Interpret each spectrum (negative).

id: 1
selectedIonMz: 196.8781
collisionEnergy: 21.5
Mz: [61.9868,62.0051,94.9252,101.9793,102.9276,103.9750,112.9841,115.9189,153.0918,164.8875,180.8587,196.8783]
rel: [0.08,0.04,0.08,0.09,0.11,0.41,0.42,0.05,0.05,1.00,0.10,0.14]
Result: Likely inorganic or metal-containing ion. The spectrum may be mixed. Elutes at 27.9 min.

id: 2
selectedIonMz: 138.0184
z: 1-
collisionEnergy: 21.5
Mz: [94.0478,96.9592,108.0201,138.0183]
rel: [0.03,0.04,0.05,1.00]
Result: Likely inorganic or metal-containing ion. This scan alone may not settle the call. Elutes at 27.9 min.

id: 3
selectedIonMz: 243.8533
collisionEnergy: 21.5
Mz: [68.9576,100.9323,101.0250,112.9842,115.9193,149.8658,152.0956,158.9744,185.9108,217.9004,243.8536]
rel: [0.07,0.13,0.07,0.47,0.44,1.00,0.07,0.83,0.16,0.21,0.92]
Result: Likely inorganic or metal-containing ion. The spectrum may be mixed. Elutes at 27.9 min.

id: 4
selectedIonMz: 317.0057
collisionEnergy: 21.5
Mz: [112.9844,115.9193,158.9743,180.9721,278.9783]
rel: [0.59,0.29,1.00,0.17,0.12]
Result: Likely inorganic or metal-containing ion. Elutes at 27.9 min.

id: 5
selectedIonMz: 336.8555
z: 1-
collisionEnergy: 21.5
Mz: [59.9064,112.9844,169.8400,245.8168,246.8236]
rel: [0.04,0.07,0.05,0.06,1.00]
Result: Likely inorganic or metal-containing ion. This scan alone may not settle the call. Elutes at 28.0 min.

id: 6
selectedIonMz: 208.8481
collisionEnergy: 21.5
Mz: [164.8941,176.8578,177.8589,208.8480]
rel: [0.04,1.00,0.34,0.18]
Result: Likely inorganic or metal-containing ion. Elutes at 28.1 min.

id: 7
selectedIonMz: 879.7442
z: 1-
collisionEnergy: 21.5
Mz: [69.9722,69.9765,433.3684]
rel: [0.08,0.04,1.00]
ion: [null,null,"C28H49O3-"]
Result: Best ion formula, uncertain: C57H99O6-. This scan alone may not settle the call. Elutes at 28.2 min.

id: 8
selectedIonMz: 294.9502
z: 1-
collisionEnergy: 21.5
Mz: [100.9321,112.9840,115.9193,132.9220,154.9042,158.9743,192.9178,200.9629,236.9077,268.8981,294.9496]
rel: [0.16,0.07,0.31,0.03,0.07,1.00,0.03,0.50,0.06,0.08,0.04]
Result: Likely inorganic or metal-containing ion. Elutes at 28.2 min.

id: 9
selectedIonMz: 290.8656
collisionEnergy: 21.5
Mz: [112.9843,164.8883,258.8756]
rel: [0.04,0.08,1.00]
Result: Likely inorganic or metal-containing ion. This scan alone may not settle the call. Elutes at 28.1 min.

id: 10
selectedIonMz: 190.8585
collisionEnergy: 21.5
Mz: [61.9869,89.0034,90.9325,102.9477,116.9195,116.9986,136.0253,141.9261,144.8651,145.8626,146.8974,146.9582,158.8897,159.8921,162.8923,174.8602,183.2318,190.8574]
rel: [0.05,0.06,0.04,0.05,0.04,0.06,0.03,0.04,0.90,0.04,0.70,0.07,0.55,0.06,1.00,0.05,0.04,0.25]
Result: Likely inorganic or metal-containing ion. The spectrum may be mixed. Elutes at 28.1 min.

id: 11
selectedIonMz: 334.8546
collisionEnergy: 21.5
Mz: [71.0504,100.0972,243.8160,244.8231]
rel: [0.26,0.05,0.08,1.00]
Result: Likely inorganic or metal-containing ion. Elutes at 28.0 min.

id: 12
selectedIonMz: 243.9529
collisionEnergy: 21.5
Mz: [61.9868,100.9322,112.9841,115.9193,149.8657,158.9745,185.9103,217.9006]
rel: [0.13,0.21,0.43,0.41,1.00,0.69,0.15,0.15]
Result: Likely inorganic or metal-containing ion. The spectrum may be mixed. Elutes at 28.1 min.

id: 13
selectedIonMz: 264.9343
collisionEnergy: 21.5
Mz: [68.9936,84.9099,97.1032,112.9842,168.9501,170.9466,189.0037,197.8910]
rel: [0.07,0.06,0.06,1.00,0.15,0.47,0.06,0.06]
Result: Likely inorganic or metal-containing ion. Elutes at 28.2 min.

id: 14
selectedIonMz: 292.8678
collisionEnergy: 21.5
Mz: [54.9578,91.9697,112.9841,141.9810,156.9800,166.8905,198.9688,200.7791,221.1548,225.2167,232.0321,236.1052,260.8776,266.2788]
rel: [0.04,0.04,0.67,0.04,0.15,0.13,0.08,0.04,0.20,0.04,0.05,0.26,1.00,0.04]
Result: Likely inorganic or metal-containing ion. The spectrum may be mixed. Elutes at 27.9 min.

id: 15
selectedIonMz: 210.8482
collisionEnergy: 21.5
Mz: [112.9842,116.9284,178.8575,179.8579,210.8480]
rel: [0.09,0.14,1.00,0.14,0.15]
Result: Likely inorganic or metal-containing ion. The spectrum may be mixed. Elutes at 28.1 min.

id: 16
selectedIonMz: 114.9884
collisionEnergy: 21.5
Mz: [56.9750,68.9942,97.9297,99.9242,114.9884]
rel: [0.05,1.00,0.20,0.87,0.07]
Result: Likely inorganic or metal-containing ion. This scan alone may not settle the call. The spectrum may be mixed. Elutes at 27.9 min.

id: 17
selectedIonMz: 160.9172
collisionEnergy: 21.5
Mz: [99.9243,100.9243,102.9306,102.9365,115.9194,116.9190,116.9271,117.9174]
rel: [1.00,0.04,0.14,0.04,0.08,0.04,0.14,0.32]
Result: Likely inorganic or metal-containing ion. The spectrum may be mixed. Elutes at 28.2 min.

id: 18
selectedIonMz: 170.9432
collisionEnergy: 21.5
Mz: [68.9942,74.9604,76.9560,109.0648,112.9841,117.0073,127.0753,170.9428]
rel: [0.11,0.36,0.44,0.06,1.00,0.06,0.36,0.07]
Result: Likely inorganic or metal-containing ion. The spectrum may be mixed. Elutes at 28.2 min.

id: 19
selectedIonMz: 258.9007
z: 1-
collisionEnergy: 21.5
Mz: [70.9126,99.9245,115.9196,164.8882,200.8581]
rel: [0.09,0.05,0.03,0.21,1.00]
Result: Likely inorganic or metal-containing ion. This scan alone may not settle the call. Elutes at 27.9 min.

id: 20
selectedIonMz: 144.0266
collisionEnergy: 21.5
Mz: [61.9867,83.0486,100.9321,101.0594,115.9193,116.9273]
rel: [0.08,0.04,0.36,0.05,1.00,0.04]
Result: Likely inorganic or metal-containing ion. Elutes at 28.1 min.

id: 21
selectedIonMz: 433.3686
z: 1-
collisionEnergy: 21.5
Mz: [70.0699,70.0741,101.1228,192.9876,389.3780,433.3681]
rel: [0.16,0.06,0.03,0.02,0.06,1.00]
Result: Best ion formula, uncertain: C28H49O3-. This scan alone may not settle the call. Elutes at 28.0 min.

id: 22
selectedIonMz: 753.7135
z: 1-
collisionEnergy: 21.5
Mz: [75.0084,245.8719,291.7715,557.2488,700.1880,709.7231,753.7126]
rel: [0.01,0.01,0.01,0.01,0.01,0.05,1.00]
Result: Precursor loses CO2 to 709.7231. Elutes at 28.1 min.

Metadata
Species: Solanum lycopersicum
MS platform: Thermo Q Exactive Plus Orbitrap
Material: roots
Strain: Moneymaker
Method: C30 reversed phase, negative mode
Treatment: hypoxia (48 h waterlogging)
Extract: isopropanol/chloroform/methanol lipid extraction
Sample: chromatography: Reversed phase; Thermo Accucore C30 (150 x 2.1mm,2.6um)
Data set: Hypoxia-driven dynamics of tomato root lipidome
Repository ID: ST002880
